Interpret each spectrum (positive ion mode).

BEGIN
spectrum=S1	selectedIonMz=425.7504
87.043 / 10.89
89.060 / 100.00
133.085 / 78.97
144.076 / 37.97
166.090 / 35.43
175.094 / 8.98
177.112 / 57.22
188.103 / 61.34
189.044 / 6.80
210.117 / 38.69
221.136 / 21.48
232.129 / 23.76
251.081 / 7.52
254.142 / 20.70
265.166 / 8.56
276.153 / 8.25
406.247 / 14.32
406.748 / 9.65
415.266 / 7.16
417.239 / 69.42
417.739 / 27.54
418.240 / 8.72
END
Small ions: 144.076 C5H10N3O2+, 89.060 C4H9O2+, 87.043 C4H7O2+. Commonly read as 89.060 (polyethylene glycol unit), though other structures fit. Retention 3.3 min.

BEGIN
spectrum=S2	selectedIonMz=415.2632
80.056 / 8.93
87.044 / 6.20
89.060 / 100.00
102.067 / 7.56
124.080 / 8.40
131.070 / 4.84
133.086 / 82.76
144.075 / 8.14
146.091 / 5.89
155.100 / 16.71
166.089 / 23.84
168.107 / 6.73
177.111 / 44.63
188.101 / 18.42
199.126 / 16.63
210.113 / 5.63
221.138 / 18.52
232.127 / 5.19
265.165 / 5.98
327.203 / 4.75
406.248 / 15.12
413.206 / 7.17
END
Small ions: 89.060 C4H9O2+, 87.044 C4H7O2+. Commonly read as 89.060 (polyethylene glycol unit), though other structures fit. Retention 3.3 min.

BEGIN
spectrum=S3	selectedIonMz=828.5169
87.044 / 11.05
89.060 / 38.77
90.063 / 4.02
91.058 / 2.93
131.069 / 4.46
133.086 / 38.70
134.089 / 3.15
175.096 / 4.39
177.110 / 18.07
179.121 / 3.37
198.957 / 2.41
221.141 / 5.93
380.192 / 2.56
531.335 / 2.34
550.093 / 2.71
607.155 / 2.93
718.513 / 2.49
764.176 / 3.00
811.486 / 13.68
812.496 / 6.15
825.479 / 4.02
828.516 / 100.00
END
Tentatively OCCOCCOCCOCCOCCOCCOCCOCCOCCOCCOCCOCCOCCOCCOCCOCCOCCOCCO (C36H74O19, [M+NH4]+). Likely class: Organooxygen compounds. (p = 0.61). Retention 3.3 min.
Chance of each structure for C36H74O19 [M+NH4]+: OCCOCCOCCOCCOCCOCCOCCOCCOCCOCCOCCOCCOCCOCCOCCOCCOCCOCCO: 61%; none of these: 39%
Fragment ions: 828.516 C36H78NO19+ (precursor); 811.486 C36H75O19+ loss of NH3; 531.335 C24H51O12+; 380.192 C16H30NO9+; 221.141 C13H19NO2+•; 175.096 C8H15O4+; 131.069 C6H11O3+; 89.060 C4H9O2+; 87.044 C4H7O2+

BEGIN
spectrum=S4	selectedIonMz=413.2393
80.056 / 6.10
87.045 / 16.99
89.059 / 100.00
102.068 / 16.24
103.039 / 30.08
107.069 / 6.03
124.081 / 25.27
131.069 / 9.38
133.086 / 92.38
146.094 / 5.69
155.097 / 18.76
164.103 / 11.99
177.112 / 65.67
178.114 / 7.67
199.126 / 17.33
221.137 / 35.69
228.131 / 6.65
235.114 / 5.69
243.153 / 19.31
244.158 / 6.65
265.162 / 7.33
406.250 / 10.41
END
Probably not a sample metabolite as such: magnesium adduct ion, MgC15H39N3O6S+. (p = 0.61). Retention 3.3 min.

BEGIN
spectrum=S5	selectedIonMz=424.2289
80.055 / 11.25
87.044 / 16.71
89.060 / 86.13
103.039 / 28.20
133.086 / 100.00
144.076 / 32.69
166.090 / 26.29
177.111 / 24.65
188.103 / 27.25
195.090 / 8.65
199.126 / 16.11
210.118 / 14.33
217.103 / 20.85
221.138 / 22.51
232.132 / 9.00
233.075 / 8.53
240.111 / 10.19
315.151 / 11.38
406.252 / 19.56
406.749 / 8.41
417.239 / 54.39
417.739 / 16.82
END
Probably not a sample metabolite as such: magnesium adduct ion, MgC16H37N4O5Cl+. (p = 0.66). Retention 3.3 min.

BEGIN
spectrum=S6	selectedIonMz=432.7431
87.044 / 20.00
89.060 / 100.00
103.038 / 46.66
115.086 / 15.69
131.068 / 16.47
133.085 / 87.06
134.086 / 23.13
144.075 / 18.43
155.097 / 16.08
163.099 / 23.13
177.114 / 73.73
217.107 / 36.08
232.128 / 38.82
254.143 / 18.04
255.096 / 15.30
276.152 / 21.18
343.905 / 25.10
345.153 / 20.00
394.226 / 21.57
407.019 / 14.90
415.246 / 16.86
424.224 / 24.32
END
Small ions: 115.086 C5H11N2O+, 103.038 C4H7O3+, 89.060 C4H9O2+, 87.044 C4H7O2+. Commonly read as 89.060 (polyethylene glycol unit), though other structures fit. Retention 3.3 min.

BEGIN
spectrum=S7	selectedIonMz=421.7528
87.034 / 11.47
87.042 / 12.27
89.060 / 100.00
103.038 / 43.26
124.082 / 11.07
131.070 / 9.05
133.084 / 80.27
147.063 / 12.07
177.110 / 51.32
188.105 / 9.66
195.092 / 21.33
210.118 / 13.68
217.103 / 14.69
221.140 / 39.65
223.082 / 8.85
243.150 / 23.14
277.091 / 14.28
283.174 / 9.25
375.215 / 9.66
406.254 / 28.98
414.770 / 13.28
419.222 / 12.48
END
Small ions: 131.070 C6H11O3+, 103.038 C4H7O3+, 89.060 C4H9O2+. Commonly read as 89.060 (polyethylene glycol unit), though other structures fit. Retention 3.3 min.

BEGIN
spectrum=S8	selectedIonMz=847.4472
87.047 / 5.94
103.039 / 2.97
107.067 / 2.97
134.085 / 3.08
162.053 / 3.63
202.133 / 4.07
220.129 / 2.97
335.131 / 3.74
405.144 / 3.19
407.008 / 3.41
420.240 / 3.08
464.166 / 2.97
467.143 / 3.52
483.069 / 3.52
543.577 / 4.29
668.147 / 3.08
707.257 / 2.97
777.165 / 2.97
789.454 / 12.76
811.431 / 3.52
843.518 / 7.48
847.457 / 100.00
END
Small ions: 103.039 C4H7O3+. Retention 3.3 min.

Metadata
Species: Homo sapiens
MS platform: maXis
Study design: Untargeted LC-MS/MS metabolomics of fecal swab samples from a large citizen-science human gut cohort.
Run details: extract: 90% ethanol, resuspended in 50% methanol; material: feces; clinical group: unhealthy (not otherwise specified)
Study: AmericanGut3K dataset
Tags: Fecal
MassIVE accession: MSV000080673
